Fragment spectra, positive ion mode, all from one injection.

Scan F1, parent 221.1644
120.0801/5 C8H10N+, 138.9586/6, 156.9692/9, 162.1275/27 C11H16N+, 221.1647/100 precursor
Best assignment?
Ion C13H21N2O+, likely [M+H]+ of C13H20N2O; structure open. A better scan would help confirm this. tR 575 s.

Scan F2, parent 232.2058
74.0652/3, 148.1112/5 C10H14N+, 165.0232/4, 174.1278/17 C12H16N+, 193.8799/4, 232.2060/100 precursor
Best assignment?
Ion C16H26N+, likely [M+H]+ of C16H25N; structure open. tR 579 s.

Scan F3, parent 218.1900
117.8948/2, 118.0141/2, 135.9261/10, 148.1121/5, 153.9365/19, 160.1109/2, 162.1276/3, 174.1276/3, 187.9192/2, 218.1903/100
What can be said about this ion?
Ion formula C15H24N+; adduct and structure open. A better scan would help confirm this. tR 580 s.

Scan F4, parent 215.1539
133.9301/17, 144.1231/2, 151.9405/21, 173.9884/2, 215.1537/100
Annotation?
Reads as inorganic or metal-containing ion. tR 580 s.

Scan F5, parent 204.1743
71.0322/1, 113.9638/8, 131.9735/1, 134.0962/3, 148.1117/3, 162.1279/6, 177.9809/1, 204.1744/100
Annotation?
Tentative composition C14H22N+. tR 583 s.

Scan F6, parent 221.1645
90.0032/8, 162.1284/29 C11H16N+, 215.0002/7, 221.1650/100 precursor
Best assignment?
Ion C13H21N2O+, likely [M+H]+ of C13H20N2O; structure open. A better scan would help confirm this. tR 586 s.

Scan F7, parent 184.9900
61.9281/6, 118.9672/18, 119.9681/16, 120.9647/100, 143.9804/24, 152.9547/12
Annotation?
Reads as inorganic or metal-containing ion. tR 588 s.

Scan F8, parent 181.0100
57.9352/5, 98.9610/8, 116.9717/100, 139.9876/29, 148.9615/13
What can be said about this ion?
Reads as inorganic or metal-containing ion. tR 589 s.

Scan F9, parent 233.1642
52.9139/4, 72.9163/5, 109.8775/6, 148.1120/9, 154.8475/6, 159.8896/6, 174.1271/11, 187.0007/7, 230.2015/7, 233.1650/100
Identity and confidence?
Ion formula C14H21N2O+; adduct and structure open. A better scan would help confirm this. tR 589 s.

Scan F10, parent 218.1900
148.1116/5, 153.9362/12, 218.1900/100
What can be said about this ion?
Ion formula C15H24N+; adduct and structure open. A better scan would help confirm this. tR 590 s.

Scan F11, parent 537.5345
62.0446/5, 248.7473/5, 281.2941/36 C18H37N2+, 282.2787/100 C18H36NO+, 283.2819/23, 299.3046/23 C18H39N2O+
Identity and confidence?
[M+H]+ of C34H68N2O2; a weak lead is N-[2-(hexadecanoylamino)ethyl]hexadecanamide, CCCCCCCCCCCCCCCC(=O)NCCNC(=O)CCCCCCCCCCCCCCC or something close to it. tR 591 s.
Chance of each structure for C34H68N2O2 [M+H]+: N-[2-(hexadecanoylamino)ethyl]hexadecanamide, CCCCCCCCCCCCCCCC(=O)NCCNC(=O)CCCCCCCCCCCCCCC 0.68; not listed 0.32

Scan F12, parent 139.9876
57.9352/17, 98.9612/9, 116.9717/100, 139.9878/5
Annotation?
Reads as inorganic or metal-containing ion. tR 592 s.

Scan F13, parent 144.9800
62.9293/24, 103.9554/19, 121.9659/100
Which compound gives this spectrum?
Reads as inorganic or metal-containing ion. A better scan would help confirm this. tR 593 s.

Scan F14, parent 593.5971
309.3254/35 C20H41N2+, 310.3092/100 C20H40NO+, 311.3129/11, 327.3361/23 C20H43N2O+
Best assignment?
[M+H]+ of C38H76N2O2; probably CCCCCCCCCCCCCCCCCC(=O)NCCNC(=O)CCCCCCCCCCCCCCCCC or a near isomer. Likely class: Fatty Acyls. tR 594 s.
Chance of each structure for C38H76N2O2 [M+H]+: CCCCCCCCCCCCCCCCCC(=O)NCCNC(=O)CCCCCCCCCCCCCCCCC 0.75; not listed 0.25

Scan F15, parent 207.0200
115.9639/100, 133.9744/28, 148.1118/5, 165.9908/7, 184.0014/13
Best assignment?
Reads as inorganic or metal-containing ion. A better scan would help confirm this. tR 594 s.

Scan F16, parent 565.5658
281.2949/37 C18H37N2+, 282.2778/100 C18H36NO+, 283.2822/15, 299.3057/26 C18H39N2O+, 309.3254/34 C20H41N2+, 310.3093/90 C20H40NO+, 311.3151/4, 327.3374/20 C20H43N2O+, 352.0705/4
Best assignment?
[M+H]+ of C36H72N2O2; probably N-[2-(hexadecanoylamino)ethyl]octadecanamide, CCCCCCCCCCCCCCCCCC(=O)NCCNC(=O)CCCCCCCCCCCCCCC or a near isomer. Likely class: Fatty Acyls. tR 597 s.
Chance of each structure for C36H72N2O2 [M+H]+: N-[2-(hexadecanoylamino)ethyl]octadecanamide, CCCCCCCCCCCCCCCCCC(=O)NCCNC(=O)CCCCCCCCCCCCCCC 0.73; not listed 0.27

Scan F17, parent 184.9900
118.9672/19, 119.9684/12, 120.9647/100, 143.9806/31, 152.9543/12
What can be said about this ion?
Reads as inorganic or metal-containing ion. tR 598 s.

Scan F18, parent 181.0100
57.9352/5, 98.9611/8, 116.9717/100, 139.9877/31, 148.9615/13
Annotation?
Reads as inorganic or metal-containing ion. tR 599 s.

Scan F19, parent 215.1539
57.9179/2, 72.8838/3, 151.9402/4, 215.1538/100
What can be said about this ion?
Tentative composition C14H19N2+. tR 600 s.

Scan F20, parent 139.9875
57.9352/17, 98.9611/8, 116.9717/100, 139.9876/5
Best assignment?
Reads as inorganic or metal-containing ion. tR 602 s.

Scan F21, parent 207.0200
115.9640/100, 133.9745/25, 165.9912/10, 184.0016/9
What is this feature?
Reads as inorganic or metal-containing ion. A better scan would help confirm this. tR 610 s.

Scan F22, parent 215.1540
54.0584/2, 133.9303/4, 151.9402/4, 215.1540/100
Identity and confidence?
Tentative composition C14H19N2+. A better scan would help confirm this. tR 610 s.

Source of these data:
Organism or sample type: Rattus
Instrument: Q Exactive
Study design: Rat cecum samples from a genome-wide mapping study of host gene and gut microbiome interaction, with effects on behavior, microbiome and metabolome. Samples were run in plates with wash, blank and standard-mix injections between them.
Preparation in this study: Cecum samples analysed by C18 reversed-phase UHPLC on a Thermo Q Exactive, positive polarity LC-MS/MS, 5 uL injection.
Material: cecum
Method: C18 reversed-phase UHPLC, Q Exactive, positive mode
Project: SEED - Rat Cecum
